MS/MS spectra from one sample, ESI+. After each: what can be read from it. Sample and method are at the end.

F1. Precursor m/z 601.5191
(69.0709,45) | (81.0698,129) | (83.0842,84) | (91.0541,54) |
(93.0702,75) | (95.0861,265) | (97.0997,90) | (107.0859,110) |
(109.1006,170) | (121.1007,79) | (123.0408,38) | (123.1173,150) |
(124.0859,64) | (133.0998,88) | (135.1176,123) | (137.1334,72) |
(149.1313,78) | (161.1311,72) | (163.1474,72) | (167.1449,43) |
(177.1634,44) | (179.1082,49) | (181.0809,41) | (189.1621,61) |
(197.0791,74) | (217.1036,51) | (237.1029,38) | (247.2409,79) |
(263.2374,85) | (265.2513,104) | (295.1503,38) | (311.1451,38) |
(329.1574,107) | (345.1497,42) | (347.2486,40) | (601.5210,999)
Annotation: C39H69O4+; most likely C39H70O5 as [M+H-H2O]+. No structure assigned. Observed at 11.7 min.

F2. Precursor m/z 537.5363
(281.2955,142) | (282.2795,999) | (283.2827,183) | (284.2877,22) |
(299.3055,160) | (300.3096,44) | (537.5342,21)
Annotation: [M+H]+ of C34H68N2O2; a weak lead is N-[2-(hexadecanoylamino)ethyl]hexadecanamide, CCCCCCCCCCCCCCCC(=O)NCCNC(=O)CCCCCCCCCCCCCCC or something close to it. Likely class: Fatty Acyls. (p = 0.68). Observed at 11.8 min.
Annotated peaks: m/z 281.2955 C18H37N2+; m/z 282.2795 C18H36NO+; m/z 299.3055 C18H39N2O+; m/z 537.5342 C34H69N2O2+ (precursor)
Possible structures for C34H68N2O2 [M+H]+ (probability): N-[2-(hexadecanoylamino)ethyl]hexadecanamide, CCCCCCCCCCCCCCCC(=O)NCCNC(=O)CCCCCCCCCCCCCCC, p=0.68; something else, p=0.32

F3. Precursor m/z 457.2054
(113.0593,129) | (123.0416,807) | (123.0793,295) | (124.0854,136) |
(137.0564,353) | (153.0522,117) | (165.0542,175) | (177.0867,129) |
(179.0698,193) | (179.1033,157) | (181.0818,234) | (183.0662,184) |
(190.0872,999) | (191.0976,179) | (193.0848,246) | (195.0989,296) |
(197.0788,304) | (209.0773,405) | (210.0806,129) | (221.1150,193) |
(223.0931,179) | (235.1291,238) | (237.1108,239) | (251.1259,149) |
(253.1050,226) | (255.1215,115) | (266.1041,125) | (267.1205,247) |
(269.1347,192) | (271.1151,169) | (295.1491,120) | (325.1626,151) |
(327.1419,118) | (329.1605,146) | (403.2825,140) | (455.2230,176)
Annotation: C20H34NaO10+; most likely C20H34O10 as [M+Na]+. No structure assigned. A better scan would help confirm this. (p = 0.75). Observed at 12.0 min.
Annotated peaks: m/z 113.0593 C6H9O2+; m/z 123.0793 C8H11O+; m/z 137.0564 C6H10NaO2+; m/z 153.0522 C6H10NaO3+; m/z 165.0542 C9H9O3+; m/z 179.0698 C10H11O3+; m/z 179.1033 C9H16NaO2+; m/z 193.0848 C11H13O3+; m/z 195.0989 C9H16NaO3+; m/z 197.0788 C8H14NaO4+; m/z 209.0773 C9H14NaO4+; m/z 221.1150 C11H18NaO3+; m/z 223.0931 C10H16NaO4+; m/z 235.1291 C12H20NaO3+; m/z 237.1108 C13H17O4+; m/z 251.1259 C12H20NaO4+; m/z 253.1050 C11H18NaO5+; m/z 255.1215 C13H19O5+; m/z 267.1205 C12H20NaO5+; m/z 269.1347 C12H22NaO5+; m/z 271.1151 C11H20NaO6+; m/z 325.1626 C15H26NaO6+

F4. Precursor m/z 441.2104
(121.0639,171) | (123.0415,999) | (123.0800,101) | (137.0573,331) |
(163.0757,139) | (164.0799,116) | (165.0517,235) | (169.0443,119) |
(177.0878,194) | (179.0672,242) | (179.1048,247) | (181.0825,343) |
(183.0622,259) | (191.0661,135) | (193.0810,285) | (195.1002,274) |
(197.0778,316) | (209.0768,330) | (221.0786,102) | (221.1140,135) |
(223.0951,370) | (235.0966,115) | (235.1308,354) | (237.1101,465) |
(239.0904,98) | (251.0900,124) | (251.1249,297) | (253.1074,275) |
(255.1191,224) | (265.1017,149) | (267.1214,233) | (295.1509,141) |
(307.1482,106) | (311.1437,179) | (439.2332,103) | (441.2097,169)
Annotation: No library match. Formula: undetermined. Mass differences fit C6H10O4 to 295.1509. By mass alone: 123.0800 C8H11O+. Observed at 12.1 min.

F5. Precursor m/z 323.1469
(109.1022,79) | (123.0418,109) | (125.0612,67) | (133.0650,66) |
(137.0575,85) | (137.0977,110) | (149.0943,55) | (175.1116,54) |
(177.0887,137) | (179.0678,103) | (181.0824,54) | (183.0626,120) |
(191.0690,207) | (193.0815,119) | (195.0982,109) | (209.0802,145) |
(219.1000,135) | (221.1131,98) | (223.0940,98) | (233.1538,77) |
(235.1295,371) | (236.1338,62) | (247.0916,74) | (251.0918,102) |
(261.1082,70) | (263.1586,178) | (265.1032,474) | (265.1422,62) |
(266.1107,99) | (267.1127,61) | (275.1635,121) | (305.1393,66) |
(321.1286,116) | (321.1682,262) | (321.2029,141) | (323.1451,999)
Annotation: Ion formula C15H24NaO6+; adduct and structure open. A better scan would help confirm this. Observed at 12.1 min.

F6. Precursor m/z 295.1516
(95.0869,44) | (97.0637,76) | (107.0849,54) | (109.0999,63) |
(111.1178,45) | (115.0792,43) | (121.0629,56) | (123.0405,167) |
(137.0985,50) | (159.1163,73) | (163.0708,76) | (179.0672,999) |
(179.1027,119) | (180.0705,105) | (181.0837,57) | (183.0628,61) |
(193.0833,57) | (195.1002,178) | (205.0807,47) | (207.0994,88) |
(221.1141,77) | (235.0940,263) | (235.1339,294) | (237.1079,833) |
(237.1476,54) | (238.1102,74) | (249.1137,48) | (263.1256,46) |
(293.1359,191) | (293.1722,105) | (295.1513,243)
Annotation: Ion formula probably C14H24NaO5+. Observed at 12.4 min.

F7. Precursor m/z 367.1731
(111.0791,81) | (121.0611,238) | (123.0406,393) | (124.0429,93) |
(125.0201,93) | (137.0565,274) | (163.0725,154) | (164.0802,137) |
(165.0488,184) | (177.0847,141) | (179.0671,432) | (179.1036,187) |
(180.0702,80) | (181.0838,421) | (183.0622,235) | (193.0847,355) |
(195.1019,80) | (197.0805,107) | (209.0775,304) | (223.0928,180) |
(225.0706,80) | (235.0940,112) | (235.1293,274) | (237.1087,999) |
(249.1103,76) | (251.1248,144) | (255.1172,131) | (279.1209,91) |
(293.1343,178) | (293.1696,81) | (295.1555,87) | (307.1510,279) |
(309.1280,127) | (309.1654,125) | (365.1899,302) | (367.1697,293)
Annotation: Ion formula probably C17H28NaO7+. This spectrum alone may not be enough to confirm it. (p = 0.70). Observed at 12.5 min.
Annotated peaks: m/z 125.0201 C4H6NaO3+; m/z 137.0565 C6H10NaO2+; m/z 163.0725 C8H12NaO2+; m/z 179.0671 C8H12NaO3+; m/z 179.1036 C9H16NaO2+; m/z 181.0838 C8H14NaO3+; m/z 183.0622 C7H12NaO4+; m/z 193.0847 C11H13O3+; m/z 195.1019 C11H15O3+; m/z 197.0805 C10H13O4+; m/z 209.0775 C9H14NaO4+; m/z 223.0928 C10H16NaO4+; m/z 235.0940 C11H16NaO4+; m/z 235.1293 C12H20NaO3+; m/z 237.1087 C11H18NaO4+; m/z 251.1248 C12H20NaO4+; m/z 293.1343 C14H22NaO5+ (C3H6O2 lost); m/z 307.1510 C15H24NaO5+ (C2H4O2 lost); m/z 367.1697 C17H28NaO7+ (precursor)

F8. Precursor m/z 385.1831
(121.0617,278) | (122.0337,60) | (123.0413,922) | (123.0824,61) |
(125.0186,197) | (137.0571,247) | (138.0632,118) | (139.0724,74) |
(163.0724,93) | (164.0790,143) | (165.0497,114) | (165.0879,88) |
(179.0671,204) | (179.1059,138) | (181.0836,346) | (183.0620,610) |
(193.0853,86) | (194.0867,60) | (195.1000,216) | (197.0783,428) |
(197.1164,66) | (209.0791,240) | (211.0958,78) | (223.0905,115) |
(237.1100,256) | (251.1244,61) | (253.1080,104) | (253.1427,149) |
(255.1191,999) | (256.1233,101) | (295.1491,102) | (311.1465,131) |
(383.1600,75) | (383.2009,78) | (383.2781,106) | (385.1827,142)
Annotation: Ion formula probably C17H30NaO8+. (p = 0.60). Observed at 12.6 min.
Annotated peaks: m/z 121.0617 C6H10NaO+; m/z 137.0571 C6H10NaO2+; m/z 139.0724 C6H12NaO2+; m/z 163.0724 C8H12NaO2+; m/z 165.0879 C8H14NaO2+; m/z 179.0671 C8H12NaO3+; m/z 179.1059 C11H15O2+; m/z 181.0836 C8H14NaO3+; m/z 183.0620 C7H12NaO4+; m/z 193.0853 C11H13O3+; m/z 197.0783 C8H14NaO4+; m/z 197.1164 C11H17O3+; m/z 211.0958 C11H15O4+; m/z 237.1100 C11H18NaO4+; m/z 251.1244 C12H20NaO4+; m/z 253.1427 C14H21O4+; m/z 255.1191 C11H20NaO5+; m/z 311.1465 C14H24NaO6+ (C3H6O2 lost); m/z 385.1827 C17H30NaO8+ (precursor)

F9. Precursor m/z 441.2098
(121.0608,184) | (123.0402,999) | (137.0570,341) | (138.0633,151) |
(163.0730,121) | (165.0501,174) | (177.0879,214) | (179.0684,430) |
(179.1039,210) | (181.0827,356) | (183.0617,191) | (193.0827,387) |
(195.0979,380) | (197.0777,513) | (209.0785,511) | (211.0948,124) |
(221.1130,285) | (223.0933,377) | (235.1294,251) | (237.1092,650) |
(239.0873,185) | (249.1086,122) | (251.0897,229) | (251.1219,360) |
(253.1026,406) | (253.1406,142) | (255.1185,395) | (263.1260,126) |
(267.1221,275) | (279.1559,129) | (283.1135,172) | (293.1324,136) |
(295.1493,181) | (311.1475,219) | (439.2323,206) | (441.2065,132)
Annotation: C20H34NaO9+; most likely C20H34O9 as [M+Na]+. No structure assigned. A better scan would help confirm this. (p = 0.80). Observed at 12.6 min.
Annotated peaks: m/z 137.0570 C6H10NaO2+; m/z 163.0730 C8H12NaO2+; m/z 177.0879 C9H14NaO2+; m/z 179.0684 C8H12NaO3+; m/z 179.1039 C9H16NaO2+; m/z 181.0827 C8H14NaO3+; m/z 183.0617 C7H12NaO4+; m/z 193.0827 C9H14NaO3+; m/z 195.0979 C9H16NaO3+; m/z 197.0777 C8H14NaO4+; m/z 209.0785 C9H14NaO4+; m/z 223.0933 C10H16NaO4+; m/z 235.1294 C12H20NaO3+; m/z 237.1092 C11H18NaO4+; m/z 249.1086 C12H18NaO4+; m/z 253.1406 C12H22NaO4+; m/z 267.1221 C14H19O5+; m/z 279.1559 C14H24NaO4+; m/z 311.1475 C16H23O6+; m/z 441.2065 C20H34NaO9+ (precursor)

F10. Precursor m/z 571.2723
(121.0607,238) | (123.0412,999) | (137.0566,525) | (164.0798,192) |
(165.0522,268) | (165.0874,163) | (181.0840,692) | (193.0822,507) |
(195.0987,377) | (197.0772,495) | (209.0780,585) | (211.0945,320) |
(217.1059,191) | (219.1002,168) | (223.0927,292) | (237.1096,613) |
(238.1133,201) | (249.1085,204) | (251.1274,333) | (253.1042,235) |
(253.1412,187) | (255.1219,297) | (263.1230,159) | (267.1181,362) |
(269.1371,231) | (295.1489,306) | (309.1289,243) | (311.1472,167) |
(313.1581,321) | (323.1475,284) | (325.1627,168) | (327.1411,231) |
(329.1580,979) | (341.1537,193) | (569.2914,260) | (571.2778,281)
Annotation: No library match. Formula: undetermined. Observed at 12.6 min.

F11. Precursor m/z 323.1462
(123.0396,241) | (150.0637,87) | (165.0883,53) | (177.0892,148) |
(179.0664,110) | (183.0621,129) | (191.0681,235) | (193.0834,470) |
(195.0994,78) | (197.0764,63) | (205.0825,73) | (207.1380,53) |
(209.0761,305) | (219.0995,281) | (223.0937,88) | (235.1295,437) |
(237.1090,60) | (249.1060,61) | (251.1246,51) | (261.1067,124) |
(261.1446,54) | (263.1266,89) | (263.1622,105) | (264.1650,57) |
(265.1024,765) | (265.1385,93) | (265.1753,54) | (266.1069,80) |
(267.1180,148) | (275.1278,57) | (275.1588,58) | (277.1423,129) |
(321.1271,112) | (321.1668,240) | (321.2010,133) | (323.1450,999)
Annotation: Ion formula C15H24NaO6+; adduct and structure open. A better scan would help confirm this. Observed at 12.7 min.

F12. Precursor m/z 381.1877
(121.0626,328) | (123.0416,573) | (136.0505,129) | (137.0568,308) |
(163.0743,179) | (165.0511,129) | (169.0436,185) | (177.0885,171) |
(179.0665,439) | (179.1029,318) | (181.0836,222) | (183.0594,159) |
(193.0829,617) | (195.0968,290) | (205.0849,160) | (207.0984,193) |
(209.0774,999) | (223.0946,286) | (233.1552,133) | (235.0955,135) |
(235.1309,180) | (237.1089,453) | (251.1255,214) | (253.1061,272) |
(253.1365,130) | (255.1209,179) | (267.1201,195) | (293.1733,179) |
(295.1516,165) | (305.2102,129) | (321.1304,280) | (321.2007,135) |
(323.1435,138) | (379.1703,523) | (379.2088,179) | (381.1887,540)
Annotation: C18H30NaO7+; most likely C18H30O7 as [M+Na]+. No structure assigned. A better scan would help confirm this. (p = 0.79). Observed at 12.7 min.
Annotated peaks: m/z 121.0626 C6H10NaO+; m/z 137.0568 C6H10NaO2+; m/z 163.0743 C10H11O2+; m/z 165.0511 C7H10NaO3+; m/z 177.0885 C9H14NaO2+; m/z 181.0836 C8H14NaO3+; m/z 193.0829 C9H14NaO3+; m/z 205.0849 C12H13O3+; m/z 207.0984 C10H16NaO3+; m/z 209.0774 C9H14NaO4+; m/z 223.0946 C10H16NaO4+; m/z 235.1309 C12H20NaO3+; m/z 237.1089 C11H18NaO4+; m/z 251.1255 C12H20NaO4+; m/z 253.1061 C13H17O5+; m/z 267.1201 C12H20NaO5+; m/z 293.1733 C17H25O4+ (CH5NaO3 lost); m/z 295.1516 C14H24NaO5+ (C4H6O2 lost); m/z 321.1304 C15H22NaO6+ (C3H8O lost); m/z 381.1887 C18H30NaO7+ (precursor)

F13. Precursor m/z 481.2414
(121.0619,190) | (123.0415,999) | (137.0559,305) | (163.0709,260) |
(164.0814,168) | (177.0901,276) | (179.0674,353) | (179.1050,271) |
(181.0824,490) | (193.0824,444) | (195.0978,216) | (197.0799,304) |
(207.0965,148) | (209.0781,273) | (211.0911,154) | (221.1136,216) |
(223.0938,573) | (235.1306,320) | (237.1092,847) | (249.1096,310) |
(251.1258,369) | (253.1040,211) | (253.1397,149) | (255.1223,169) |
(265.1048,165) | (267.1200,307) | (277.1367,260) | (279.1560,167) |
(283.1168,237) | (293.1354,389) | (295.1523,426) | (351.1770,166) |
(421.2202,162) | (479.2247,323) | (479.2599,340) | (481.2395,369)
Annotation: C23H38NaO9+; most likely C23H38O9 as [M+Na]+. No structure assigned. A better scan would help confirm this. (p = 0.74). Observed at 12.7 min.
Annotated peaks: m/z 121.0619 C6H10NaO+; m/z 177.0901 C11H13O2+; m/z 179.0674 C8H12NaO3+; m/z 181.0824 C8H14NaO3+; m/z 193.0824 C9H14NaO3+; m/z 195.0978 C9H16NaO3+; m/z 197.0799 C10H13O4+; m/z 209.0781 C9H14NaO4+; m/z 221.1136 C11H18NaO3+; m/z 223.0938 C10H16NaO4+; m/z 235.1306 C12H20NaO3+; m/z 237.1092 C11H18NaO4+; m/z 249.1096 C12H18NaO4+; m/z 251.1258 C12H20NaO4+; m/z 253.1040 C11H18NaO5+; m/z 253.1397 C12H22NaO4+; m/z 255.1223 C13H19O5+; m/z 265.1048 C12H18NaO5+; m/z 267.1200 C12H20NaO5+; m/z 279.1560 C14H24NaO4+; m/z 283.1168 C14H19O6+; m/z 293.1354 C14H22NaO5+; m/z 295.1523 C16H23O5+; m/z 351.1770 C17H28NaO6+; m/z 481.2395 C23H38NaO9+ (precursor)

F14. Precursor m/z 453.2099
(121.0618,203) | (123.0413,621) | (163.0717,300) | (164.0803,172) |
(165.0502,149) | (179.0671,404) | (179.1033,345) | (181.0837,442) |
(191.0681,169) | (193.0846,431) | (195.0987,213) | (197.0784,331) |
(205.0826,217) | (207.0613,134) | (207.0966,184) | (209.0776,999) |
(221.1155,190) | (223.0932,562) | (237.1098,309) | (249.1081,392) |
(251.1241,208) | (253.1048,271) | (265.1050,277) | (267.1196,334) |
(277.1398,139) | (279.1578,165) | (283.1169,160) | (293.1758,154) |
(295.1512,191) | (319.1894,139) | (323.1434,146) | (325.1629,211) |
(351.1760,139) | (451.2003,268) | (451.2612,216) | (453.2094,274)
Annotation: Ion formula probably C21H34NaO9+. (p = 0.72). Observed at 12.8 min.
Annotated peaks: m/z 121.0618 C6H10NaO+; m/z 163.0717 C8H12NaO2+; m/z 179.0671 C8H12NaO3+; m/z 179.1033 C9H16NaO2+; m/z 181.0837 C8H14NaO3+; m/z 191.0681 C9H12NaO3+; m/z 193.0846 C11H13O3+; m/z 195.0987 C9H16NaO3+; m/z 197.0784 C8H14NaO4+; m/z 205.0826 C10H14NaO3+; m/z 209.0776 C9H14NaO4+; m/z 223.0932 C10H16NaO4+; m/z 237.1098 C11H18NaO4+; m/z 251.1241 C12H20NaO4+; m/z 253.1048 C11H18NaO5+; m/z 265.1050 C12H18NaO5+; m/z 267.1196 C12H20NaO5+; m/z 277.1398 C14H22NaO4+; m/z 279.1578 C16H23O4+; m/z 283.1169 C14H19O6+; m/z 295.1512 C14H24NaO5+; m/z 319.1894 C19H27O4+; m/z 325.1629 C17H25O6+; m/z 351.1760 C17H28NaO6+; m/z 453.2094 C21H34NaO9+ (precursor)

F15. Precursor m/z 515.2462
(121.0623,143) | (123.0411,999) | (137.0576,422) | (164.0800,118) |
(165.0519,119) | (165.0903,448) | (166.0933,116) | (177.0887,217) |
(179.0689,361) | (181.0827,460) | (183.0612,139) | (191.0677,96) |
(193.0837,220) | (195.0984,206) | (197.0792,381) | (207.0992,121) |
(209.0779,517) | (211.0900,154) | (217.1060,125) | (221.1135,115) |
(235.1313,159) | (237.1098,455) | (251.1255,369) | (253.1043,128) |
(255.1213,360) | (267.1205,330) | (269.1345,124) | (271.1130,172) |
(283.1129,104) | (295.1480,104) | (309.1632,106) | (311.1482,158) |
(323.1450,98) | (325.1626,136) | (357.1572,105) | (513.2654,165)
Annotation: Ion formula probably C21H35N6O9+. This spectrum alone may not be enough to confirm it. (p = 0.79). Observed at 12.8 min.
Annotated peaks: m/z 121.0623 C6H7N3+•; m/z 164.0800 C6H8N6+•; m/z 165.0903 C10H13O2+; m/z 177.0887 C7H9N6+; m/z 179.0689 C8H9N3O2+•; m/z 181.0827 C6H9N6O+; m/z 191.0677 C7H7N6O+; m/z 193.0837 C7H9N6O+; m/z 195.0984 C7H11N6O+; m/z 197.0792 C8H11N3O3+•; m/z 207.0992 C8H11N6O+; m/z 209.0779 C7H9N6O2+; m/z 217.1060 C10H17O5+; m/z 235.1313 C12H17N3O2+•; m/z 237.1098 C9H13N6O2+; m/z 251.1255 C10H15N6O2+; m/z 253.1043 C9H13N6O3+; m/z 271.1130 C8H19N2O8+; m/z 283.1129 C9H19N2O8+; m/z 311.1482 C16H23O6+; m/z 325.1626 C15H23N3O5+•

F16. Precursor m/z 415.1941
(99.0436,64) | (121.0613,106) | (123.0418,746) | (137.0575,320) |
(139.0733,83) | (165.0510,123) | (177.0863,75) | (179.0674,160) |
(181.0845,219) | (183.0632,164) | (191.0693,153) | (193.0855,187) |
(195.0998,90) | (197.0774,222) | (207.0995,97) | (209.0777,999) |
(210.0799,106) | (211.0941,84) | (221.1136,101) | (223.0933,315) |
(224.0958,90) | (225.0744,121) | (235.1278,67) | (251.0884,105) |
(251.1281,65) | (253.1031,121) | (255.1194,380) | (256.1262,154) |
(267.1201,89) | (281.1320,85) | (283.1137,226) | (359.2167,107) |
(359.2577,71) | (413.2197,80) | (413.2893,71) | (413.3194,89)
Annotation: Ion formula probably C18H32NaO9+. Another ion of the same compound would help confirm this. (p = 0.86). Observed at 12.9 min.
Annotated peaks: m/z 99.0436 C5H7O2+; m/z 121.0613 C6H10NaO+; m/z 137.0575 C6H10NaO2+; m/z 139.0733 C6H12NaO2+; m/z 165.0510 C7H10NaO3+; m/z 179.0674 C8H12NaO3+; m/z 183.0632 C7H12NaO4+; m/z 191.0693 C11H11O3+; m/z 193.0855 C11H13O3+; m/z 195.0998 C9H16NaO3+; m/z 197.0774 C8H14NaO4+; m/z 207.0995 C10H16NaO3+; m/z 209.0777 C9H14NaO4+; m/z 211.0941 C9H16NaO4+; m/z 221.1136 C11H18NaO3+; m/z 223.0933 C10H16NaO4+; m/z 225.0744 C11H13O5+; m/z 251.0884 C11H16NaO5+; m/z 255.1194 C11H20NaO5+; m/z 267.1201 C12H20NaO5+; m/z 283.1137 C12H20NaO6+

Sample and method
Source given for the study: food metagenome
MS platform: maXis
Sample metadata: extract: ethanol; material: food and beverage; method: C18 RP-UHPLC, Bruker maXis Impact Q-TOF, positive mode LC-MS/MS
Title: Global Foodomics dataset 3500
